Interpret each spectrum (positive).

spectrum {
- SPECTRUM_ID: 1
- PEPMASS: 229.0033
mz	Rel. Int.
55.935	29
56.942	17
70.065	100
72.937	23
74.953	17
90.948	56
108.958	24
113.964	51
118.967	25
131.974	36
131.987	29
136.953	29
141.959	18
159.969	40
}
Reads as inorganic or metal-containing ion. RT = 3.3 min

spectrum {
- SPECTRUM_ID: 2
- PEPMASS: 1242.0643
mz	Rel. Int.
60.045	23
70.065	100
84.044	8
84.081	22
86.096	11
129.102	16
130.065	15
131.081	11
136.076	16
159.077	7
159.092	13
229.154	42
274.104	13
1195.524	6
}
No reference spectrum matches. Formula: undetermined. By mass alone: 159.092 C10H11N2+, 136.076 C8H10NO+, 131.081 C5H11N2O2+, 130.065 C9H8N+, 129.102 C6H13N2O+, 86.096 C5H12N+, 84.081 C5H10N+, 84.044 C4H6NO+, 70.065 C4H8N+, 60.045 C2H6NO+. RT = 4.8 min

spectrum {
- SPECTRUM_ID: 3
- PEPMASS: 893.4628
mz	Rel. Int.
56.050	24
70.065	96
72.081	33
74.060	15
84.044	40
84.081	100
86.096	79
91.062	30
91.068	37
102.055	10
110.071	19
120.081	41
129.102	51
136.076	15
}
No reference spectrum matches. Formula: undetermined. By mass alone: 136.076 C8H10NO+, 129.102 C6H13N2O+, 120.081 C8H10N+, 110.071 C5H8N3+, 102.055 C4H8NO2+, 86.096 C5H12N+, 84.081 C5H10N+, 84.044 C4H6NO+, 74.060 C3H8NO+, 72.081 C4H10N+, 70.065 C4H8N+, 56.050 C3H6N+. RT = 5.0 min

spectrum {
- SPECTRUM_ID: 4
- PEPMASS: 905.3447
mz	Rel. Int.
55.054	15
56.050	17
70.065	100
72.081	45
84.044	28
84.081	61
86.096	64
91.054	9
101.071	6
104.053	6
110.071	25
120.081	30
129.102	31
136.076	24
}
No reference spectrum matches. Formula: undetermined. By mass alone: 136.076 C8H10NO+, 129.102 C6H13N2O+, 120.081 C8H10N+, 110.071 C5H8N3+, 101.071 C4H9N2O+, 91.054 C7H7+, 86.096 C5H12N+, 84.081 C5H10N+, 84.044 C4H6NO+, 72.081 C4H10N+, 70.065 C4H8N+, 56.050 C3H6N+, 55.054 C4H7+. RT = 5.0 min

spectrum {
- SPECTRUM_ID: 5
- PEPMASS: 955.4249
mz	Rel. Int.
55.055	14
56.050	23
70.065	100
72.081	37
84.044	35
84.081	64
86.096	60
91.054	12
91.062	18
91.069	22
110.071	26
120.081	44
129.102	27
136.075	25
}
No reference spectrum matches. Formula: undetermined. By mass alone: 136.075 C8H10NO+, 129.102 C6H13N2O+, 120.081 C8H10N+, 110.071 C5H8N3+, 91.054 C7H7+, 86.096 C5H12N+, 84.081 C5H10N+, 84.044 C4H6NO+, 72.081 C4H10N+, 70.065 C4H8N+, 56.050 C3H6N+, 55.055 C4H7+. RT = 5.0 min

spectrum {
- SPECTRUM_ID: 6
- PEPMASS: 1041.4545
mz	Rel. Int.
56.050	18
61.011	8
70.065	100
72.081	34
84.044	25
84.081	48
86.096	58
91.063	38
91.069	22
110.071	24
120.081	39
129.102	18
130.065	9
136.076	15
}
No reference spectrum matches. Formula: undetermined. By mass alone: 136.076 C8H10NO+, 130.065 C9H8N+, 129.102 C6H13N2O+, 120.081 C8H10N+, 110.071 C5H8N3+, 86.096 C5H12N+, 84.081 C5H10N+, 84.044 C4H6NO+, 72.081 C4H10N+, 70.065 C4H8N+, 56.050 C3H6N+. RT = 5.1 min

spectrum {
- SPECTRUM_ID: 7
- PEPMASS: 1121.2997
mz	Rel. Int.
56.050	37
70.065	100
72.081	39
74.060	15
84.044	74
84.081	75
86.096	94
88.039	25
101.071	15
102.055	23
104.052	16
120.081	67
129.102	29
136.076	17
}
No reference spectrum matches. Formula: undetermined. By mass alone: 136.076 C8H10NO+, 129.102 C6H13N2O+, 120.081 C8H10N+, 102.055 C4H8NO2+, 101.071 C4H9N2O+, 88.039 C3H6NO2+, 86.096 C5H12N+, 84.081 C5H10N+, 84.044 C4H6NO+, 74.060 C3H8NO+, 72.081 C4H10N+, 70.065 C4H8N+, 56.050 C3H6N+. RT = 5.1 min

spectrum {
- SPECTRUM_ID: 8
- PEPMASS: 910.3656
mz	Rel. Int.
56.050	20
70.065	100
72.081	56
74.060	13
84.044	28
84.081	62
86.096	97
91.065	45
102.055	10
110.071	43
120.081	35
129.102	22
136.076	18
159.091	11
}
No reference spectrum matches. Formula: undetermined. By mass alone: 136.076 C8H10NO+, 129.102 C6H13N2O+, 120.081 C8H10N+, 110.071 C5H8N3+, 102.055 C4H8NO2+, 86.096 C5H12N+, 84.081 C5H10N+, 84.044 C4H6NO+, 74.060 C3H8NO+, 72.081 C4H10N+, 70.065 C4H8N+, 56.050 C3H6N+. RT = 5.1 min

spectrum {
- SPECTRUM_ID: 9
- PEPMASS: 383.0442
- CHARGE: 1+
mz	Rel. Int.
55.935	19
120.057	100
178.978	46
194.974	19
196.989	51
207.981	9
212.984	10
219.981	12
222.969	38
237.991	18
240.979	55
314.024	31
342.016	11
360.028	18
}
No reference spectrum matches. Tentative formulas, best first: C17H11N4O5S+ (75% of fragment height). RT = 5.2 min

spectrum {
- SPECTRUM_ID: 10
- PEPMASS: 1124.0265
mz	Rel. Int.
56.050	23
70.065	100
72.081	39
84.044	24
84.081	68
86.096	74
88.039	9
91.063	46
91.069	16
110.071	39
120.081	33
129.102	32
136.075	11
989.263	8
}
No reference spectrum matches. Formula: undetermined. By mass alone: 136.075 C8H10NO+, 129.102 C6H13N2O+, 120.081 C8H10N+, 110.071 C5H8N3+, 88.039 C3H6NO2+, 86.096 C5H12N+, 84.081 C5H10N+, 84.044 C4H6NO+, 72.081 C4H10N+, 70.065 C4H8N+, 56.050 C3H6N+. RT = 5.2 min

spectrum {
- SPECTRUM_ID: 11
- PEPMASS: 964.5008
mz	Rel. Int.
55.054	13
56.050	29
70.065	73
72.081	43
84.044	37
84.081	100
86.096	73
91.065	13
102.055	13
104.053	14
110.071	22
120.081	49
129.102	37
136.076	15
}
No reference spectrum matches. Formula: undetermined. By mass alone: 136.076 C8H10NO+, 129.102 C6H13N2O+, 120.081 C8H10N+, 110.071 C5H8N3+, 102.055 C4H8NO2+, 86.096 C5H12N+, 84.081 C5H10N+, 84.044 C4H6NO+, 72.081 C4H10N+, 70.065 C4H8N+, 56.050 C3H6N+, 55.054 C4H7+. RT = 5.3 min

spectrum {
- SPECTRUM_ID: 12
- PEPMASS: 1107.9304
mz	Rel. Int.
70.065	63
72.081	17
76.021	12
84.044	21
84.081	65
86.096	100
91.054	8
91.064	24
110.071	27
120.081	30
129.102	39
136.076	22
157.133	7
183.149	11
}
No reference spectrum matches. Formula: undetermined. By mass alone: 157.133 C8H17N2O+, 136.076 C8H10NO+, 129.102 C6H13N2O+, 120.081 C8H10N+, 110.071 C5H8N3+, 91.054 C7H7+, 86.096 C5H12N+, 84.081 C5H10N+, 84.044 C4H6NO+, 72.081 C4H10N+, 70.065 C4H8N+. RT = 5.5 min

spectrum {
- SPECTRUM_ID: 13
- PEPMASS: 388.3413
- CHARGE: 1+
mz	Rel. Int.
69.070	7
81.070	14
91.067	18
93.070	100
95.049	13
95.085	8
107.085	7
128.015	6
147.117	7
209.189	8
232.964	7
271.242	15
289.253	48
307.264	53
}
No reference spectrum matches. Tentative formulas, best first: C22H46NO4+ (82% of fragment height). Under C22H46NO4+: peaks explained: 307.264 C20H35O2+, 289.253 C20H33O+, 271.242 C20H31+, 209.189 C14H25O+, 147.117 C11H15+, 107.085 C8H11+, 95.085 C7H11+, 95.049 C6H7O+, 93.070 C7H9+, 81.070 C6H9+, 69.070 C5H9+. RT = 5.8 min

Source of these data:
Organism or sample type: Mus musculus
Acquired on: Q Exactive
Study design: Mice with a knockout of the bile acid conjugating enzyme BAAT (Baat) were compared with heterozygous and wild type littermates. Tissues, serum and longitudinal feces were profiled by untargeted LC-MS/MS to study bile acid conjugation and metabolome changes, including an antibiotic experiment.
Material: cecum
Extract: 70% methanol
Genotype: wild type
Project: BAAT knockout mouse metabolome
Keywords: Mouse, bile acid, BAAT
